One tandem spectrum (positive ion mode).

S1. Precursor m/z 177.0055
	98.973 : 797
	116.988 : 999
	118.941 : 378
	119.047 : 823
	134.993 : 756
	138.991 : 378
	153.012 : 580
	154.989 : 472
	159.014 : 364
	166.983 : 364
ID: Best ion formula, uncertain: C6H6KN2O2+. Another ion of the same compound would help confirm this. Much of the strong signal is not assigned to this ion. Retention 22 s.

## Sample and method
Acquired on: maXis
This injection: run type: blank
Study: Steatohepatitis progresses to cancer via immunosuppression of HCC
